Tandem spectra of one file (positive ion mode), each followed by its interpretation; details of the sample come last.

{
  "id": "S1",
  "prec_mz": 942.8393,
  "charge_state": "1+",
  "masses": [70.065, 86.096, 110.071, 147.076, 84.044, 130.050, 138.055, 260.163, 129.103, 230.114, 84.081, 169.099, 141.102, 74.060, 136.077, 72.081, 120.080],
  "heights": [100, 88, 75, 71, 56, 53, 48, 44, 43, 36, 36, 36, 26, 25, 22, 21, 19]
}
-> Fragments with one fitting formula: 147.076 C5H11N2O3+, 141.102 C7H13N2O+, 138.055 C7H8NO2+, 130.050 C5H8NO3+, 129.103 C6H13N2O+, 120.080 C8H10N+, 110.071 C5H8N3+, 86.096 C5H12N+, 84.081 C5H10N+, 84.044 C4H6NO+, 74.060 C3H8NO+, 72.081 C4H10N+, 70.065 C4H8N+. Formula: undetermined. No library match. The spectrum may be mixed. RT = 8.9 min Collision energy 32.

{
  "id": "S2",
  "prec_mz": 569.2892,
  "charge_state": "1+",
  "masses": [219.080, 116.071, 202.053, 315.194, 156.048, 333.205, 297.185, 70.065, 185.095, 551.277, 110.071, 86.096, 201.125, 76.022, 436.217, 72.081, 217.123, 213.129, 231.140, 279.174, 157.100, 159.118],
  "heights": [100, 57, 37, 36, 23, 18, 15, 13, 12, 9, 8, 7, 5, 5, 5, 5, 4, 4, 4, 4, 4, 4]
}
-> Fragments with one fitting formula: 116.071 C5H10NO2+, 110.071 C5H8N3+, 86.096 C5H12N+, 70.065 C4H8N+. Formula: undetermined. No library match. RT = 8.9 min Collision energy 32.

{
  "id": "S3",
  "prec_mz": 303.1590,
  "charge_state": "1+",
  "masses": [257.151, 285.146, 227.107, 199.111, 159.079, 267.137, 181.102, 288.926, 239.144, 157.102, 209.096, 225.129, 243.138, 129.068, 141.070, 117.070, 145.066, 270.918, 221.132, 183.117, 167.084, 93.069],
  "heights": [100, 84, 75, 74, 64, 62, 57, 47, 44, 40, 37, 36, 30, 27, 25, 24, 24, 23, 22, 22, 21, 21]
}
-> Precursor loses C2H4O2 to 243.138, CH2O2 + H2O to 239.144, C6H10O4 to 157.102. Fragments with one fitting formula: 157.102 C12H13+, 141.070 C11H9+, 117.070 C9H9+, 93.069 C7H9+. Formula: undetermined. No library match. RT = 8.9 min Collision energy 32.

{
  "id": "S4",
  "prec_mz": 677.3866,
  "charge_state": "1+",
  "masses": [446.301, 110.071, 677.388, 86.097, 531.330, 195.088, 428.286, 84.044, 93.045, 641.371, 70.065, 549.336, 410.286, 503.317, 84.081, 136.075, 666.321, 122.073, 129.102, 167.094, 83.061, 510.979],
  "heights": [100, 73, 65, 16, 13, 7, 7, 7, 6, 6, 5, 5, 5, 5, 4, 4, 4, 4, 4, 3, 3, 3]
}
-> Best ion formula, uncertain: C33H53N6O9+. Another ion of the same compound would help confirm this. RT = 8.9 min Collision energy 32.
Peak formulas, by exact mass: m/z 70.065 C4H8N+; m/z 84.044 C4H6NO+; m/z 84.081 C5H10N+; m/z 86.097 C5H12N+; m/z 93.045 C5H5N2+; m/z 110.071 C5H8N3+; m/z 195.088 C8H11N4O2+; m/z 446.301 C25H40N3O4+; m/z 531.330 C27H43N6O5+; m/z 677.388 C33H53N6O9+ precursor

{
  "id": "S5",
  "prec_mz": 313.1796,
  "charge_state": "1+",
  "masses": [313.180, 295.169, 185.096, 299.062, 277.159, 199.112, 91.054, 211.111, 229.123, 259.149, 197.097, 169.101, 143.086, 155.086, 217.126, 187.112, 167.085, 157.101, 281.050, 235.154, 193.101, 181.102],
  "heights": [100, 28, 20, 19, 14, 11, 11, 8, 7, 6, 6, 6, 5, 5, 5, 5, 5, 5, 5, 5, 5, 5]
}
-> Precursor loses H2O to 295.169, 2 H2O to 277.159, 3 H2O to 259.149. Fragments with one fitting formula: 169.101 C13H13+, 157.101 C12H13+, 155.086 C12H11+, 91.054 C7H7+. Formula: undetermined. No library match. RT = 9.0 min Collision energy 32.

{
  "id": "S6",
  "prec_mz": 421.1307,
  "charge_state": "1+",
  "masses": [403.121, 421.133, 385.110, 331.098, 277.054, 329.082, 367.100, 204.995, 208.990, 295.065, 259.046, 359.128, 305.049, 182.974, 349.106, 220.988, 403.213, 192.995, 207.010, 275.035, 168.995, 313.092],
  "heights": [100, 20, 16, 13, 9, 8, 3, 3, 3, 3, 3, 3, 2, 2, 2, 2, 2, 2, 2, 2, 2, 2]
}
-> Precursor loses H2O to 403.121, 2 H2O to 385.110. Formula: undetermined. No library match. RT = 9.0 min Collision energy 32.

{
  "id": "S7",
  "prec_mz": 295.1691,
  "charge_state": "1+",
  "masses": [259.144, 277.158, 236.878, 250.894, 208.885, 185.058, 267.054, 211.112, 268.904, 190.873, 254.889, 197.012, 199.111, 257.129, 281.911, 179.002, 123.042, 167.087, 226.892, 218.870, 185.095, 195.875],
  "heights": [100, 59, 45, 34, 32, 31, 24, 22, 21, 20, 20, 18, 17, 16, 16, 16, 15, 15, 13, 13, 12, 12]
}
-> Precursor loses H2O to 277.158. Formula: undetermined. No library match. The spectrum may be mixed. RT = 9.0 min Collision energy 32.

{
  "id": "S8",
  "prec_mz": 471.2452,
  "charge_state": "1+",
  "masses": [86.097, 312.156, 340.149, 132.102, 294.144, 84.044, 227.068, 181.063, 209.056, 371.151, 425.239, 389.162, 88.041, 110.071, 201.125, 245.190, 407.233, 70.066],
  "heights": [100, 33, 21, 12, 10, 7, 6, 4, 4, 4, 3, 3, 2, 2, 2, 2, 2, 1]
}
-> Best ion formula, uncertain: C21H35N4O8+. RT = 9.0 min Collision energy 32.
Peak formulas, by exact mass: m/z 84.044 C4H6NO+; m/z 86.097 C5H12N+; m/z 132.102 C6H14NO2+; m/z 209.056 C9H9N2O4+; m/z 312.156 C14H22N3O5+; m/z 340.149 C15H22N3O6+

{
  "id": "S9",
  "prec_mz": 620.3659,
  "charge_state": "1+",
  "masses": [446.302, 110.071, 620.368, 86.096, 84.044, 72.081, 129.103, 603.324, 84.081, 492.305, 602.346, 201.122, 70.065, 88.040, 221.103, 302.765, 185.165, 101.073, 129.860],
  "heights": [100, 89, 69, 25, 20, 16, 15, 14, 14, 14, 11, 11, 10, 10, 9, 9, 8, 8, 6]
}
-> Fragments with one fitting formula: 129.103 C6H13N2O+, 110.071 C5H8N3+, 88.040 C3H6NO2+, 86.096 C5H12N+, 84.081 C5H10N+, 84.044 C4H6NO+, 72.081 C4H10N+, 70.065 C4H8N+. Candidate ion formulas, none certain: C31H50N5O8+ 0.26. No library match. RT = 9.0 min Collision energy 32.

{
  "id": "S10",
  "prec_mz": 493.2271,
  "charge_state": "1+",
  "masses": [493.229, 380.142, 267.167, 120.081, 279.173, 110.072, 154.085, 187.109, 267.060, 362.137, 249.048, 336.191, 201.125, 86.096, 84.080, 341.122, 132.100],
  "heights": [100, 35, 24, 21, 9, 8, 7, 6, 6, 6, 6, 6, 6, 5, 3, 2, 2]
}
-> Best ion formula, uncertain: C21H34N4NaO8+. Another ion of the same compound would help confirm this. RT = 9.0 min Collision energy 32.
Peak formulas, by exact mass: m/z 84.080 C5H10N+; m/z 86.096 C5H12N+; m/z 110.072 C5H8N3+; m/z 120.081 C8H10N+; m/z 154.085 C6H13NNaO2+; m/z 201.125 C12H18NaO+; m/z 249.048 C9H10N2NaO5+; m/z 267.167 C9H23N4O5+; m/z 279.173 C18H24NaO+; m/z 341.122 C14H22NaO8+; m/z 380.142 C15H23N3NaO7+; m/z 493.229 C21H34N4NaO8+ precursor

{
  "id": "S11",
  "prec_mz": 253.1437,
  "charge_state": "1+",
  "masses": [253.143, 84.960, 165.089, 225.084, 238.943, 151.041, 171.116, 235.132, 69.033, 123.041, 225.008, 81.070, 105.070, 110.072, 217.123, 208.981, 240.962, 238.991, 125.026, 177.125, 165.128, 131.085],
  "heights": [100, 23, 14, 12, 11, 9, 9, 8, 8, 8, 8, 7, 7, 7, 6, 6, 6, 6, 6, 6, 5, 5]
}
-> Best ion formula, uncertain: C14H21O4+. The call may need more than this one scan. RT = 9.1 min Collision energy 32.

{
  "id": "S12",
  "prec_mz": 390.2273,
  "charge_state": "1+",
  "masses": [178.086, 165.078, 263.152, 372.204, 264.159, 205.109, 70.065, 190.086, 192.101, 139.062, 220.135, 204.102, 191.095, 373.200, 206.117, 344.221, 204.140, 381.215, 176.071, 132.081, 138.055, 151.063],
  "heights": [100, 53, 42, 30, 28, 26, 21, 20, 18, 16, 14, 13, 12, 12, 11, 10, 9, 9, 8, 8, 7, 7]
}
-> Fragments with one fitting formula: 138.055 C7H8NO2+, 132.081 C9H10N+, 70.065 C4H8N+. Formula: undetermined. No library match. The spectrum may be mixed. RT = 9.1 min Collision energy 32.

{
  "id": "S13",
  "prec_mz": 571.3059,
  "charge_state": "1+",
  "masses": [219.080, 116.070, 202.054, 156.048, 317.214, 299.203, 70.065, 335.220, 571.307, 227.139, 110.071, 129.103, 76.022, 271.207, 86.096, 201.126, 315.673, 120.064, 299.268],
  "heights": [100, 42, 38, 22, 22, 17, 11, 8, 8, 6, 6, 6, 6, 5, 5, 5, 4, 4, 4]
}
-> Fragments with one fitting formula: 129.103 C6H13N2O+, 116.070 C5H10NO2+, 110.071 C5H8N3+, 86.096 C5H12N+, 70.065 C4H8N+. Formula: undetermined. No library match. RT = 9.1 min Collision energy 32.

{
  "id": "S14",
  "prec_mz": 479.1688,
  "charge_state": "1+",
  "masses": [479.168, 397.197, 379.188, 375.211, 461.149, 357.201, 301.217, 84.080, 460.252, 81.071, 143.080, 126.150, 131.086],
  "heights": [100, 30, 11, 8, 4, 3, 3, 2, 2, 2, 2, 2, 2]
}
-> Fragments with one fitting formula: 131.086 C10H11+, 84.080 C5H10N+. Formula: undetermined. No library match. RT = 9.2 min Collision energy 32.

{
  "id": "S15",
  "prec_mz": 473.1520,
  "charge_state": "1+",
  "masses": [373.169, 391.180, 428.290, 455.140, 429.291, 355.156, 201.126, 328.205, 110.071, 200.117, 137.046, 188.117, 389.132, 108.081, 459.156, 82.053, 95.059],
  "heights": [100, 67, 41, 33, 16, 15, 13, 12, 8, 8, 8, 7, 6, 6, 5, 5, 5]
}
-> Fragments with one fitting formula: 110.071 C5H8N3+, 108.081 C7H10N+. Formula: undetermined. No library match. RT = 9.2 min Collision energy 32.

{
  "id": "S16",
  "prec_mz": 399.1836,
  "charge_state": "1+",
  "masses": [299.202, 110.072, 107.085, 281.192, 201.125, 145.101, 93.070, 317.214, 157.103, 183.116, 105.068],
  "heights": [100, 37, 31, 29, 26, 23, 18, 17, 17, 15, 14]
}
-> Best ion formula, uncertain: C20H31O6S+. Another ion of the same compound would help confirm this. RT = 9.2 min Collision energy 32.

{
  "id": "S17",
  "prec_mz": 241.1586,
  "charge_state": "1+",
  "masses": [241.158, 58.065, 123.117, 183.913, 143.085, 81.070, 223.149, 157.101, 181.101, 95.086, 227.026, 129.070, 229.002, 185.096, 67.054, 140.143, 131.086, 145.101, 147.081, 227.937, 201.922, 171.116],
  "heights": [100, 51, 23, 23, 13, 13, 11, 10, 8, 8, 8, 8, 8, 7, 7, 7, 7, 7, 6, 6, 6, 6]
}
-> Fragments with one fitting formula: 157.101 C12H13+, 145.101 C11H13+, 143.085 C11H11+, 131.086 C10H11+, 129.070 C10H9+, 123.117 C9H15+, 95.086 C7H11+, 81.070 C6H9+, 67.054 C5H7+. Formula: undetermined. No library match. The spectrum may be mixed. RT = 9.2 min Collision energy 32.

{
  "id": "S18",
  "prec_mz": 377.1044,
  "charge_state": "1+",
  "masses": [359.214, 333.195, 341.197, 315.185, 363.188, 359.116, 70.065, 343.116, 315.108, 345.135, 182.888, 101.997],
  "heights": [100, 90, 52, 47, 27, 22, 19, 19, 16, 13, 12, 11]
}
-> Precursor loses H2S to 343.116. Fragments with one fitting formula: 70.065 C4H8N+. Formula: undetermined. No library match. RT = 9.2 min Collision energy 32.

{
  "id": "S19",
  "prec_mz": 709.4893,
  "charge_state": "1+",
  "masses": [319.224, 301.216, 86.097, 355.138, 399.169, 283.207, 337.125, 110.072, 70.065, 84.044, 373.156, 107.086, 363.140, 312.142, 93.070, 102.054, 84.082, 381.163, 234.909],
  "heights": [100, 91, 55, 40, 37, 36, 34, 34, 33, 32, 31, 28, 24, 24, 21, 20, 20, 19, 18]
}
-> Fragments with one fitting formula: 110.072 C5H8N3+, 107.086 C8H11+, 102.054 C4H8NO2+, 93.070 C7H9+, 86.097 C5H12N+, 84.044 C4H6NO+, 70.065 C4H8N+. Formula: undetermined. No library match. RT = 9.3 min Collision energy 32.

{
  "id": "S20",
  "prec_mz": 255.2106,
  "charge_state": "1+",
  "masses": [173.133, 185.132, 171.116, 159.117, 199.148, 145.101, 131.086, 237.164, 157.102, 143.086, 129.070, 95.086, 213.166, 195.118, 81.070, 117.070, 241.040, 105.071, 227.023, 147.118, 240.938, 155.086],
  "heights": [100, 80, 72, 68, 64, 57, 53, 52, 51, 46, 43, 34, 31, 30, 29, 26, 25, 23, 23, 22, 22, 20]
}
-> Precursor loses C4H8 to 199.148. Fragments with one fitting formula: 173.133 C13H17+, 159.117 C12H15+, 157.102 C12H13+, 145.101 C11H13+, 143.086 C11H11+, 131.086 C10H11+, 129.070 C10H9+, 117.070 C9H9+, 95.086 C7H11+, 81.070 C6H9+. Formula: undetermined. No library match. RT = 9.3 min Collision energy 32.

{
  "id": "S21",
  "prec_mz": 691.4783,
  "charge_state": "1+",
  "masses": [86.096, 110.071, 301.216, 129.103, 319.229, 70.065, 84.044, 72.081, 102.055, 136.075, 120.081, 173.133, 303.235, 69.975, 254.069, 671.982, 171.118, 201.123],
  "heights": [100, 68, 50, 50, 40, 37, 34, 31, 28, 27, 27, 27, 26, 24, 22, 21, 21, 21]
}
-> Fragments with one fitting formula: 173.133 C13H17+, 136.075 C8H10NO+, 120.081 C8H10N+, 110.071 C5H8N3+, 102.055 C4H8NO2+, 86.096 C5H12N+, 84.044 C4H6NO+, 72.081 C4H10N+, 70.065 C4H8N+. Formula: undetermined. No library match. RT = 9.3 min Collision energy 32.

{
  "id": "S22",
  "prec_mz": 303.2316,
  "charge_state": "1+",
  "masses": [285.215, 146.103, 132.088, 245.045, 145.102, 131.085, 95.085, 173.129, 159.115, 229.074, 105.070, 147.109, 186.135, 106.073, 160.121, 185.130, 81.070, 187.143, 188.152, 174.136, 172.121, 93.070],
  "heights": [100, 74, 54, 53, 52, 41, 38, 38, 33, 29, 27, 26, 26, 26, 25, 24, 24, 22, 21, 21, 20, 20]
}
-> Fragments with one fitting formula: 145.102 C11H13+, 131.085 C10H11+, 105.070 C8H9+, 95.085 C7H11+, 93.070 C7H9+, 81.070 C6H9+. Formula: undetermined. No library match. The spectrum may be mixed. RT = 9.3 min Collision energy 32.

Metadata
Organism or sample type: Homo sapiens
Acquired on: Thermo Q Exactive HF-X Orbitrap
Study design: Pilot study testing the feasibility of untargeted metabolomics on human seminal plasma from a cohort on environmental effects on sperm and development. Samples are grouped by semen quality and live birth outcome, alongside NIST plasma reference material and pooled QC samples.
Clinical group: normal semen quality
Birth outcome: Live birth
Material: seminal plasma
This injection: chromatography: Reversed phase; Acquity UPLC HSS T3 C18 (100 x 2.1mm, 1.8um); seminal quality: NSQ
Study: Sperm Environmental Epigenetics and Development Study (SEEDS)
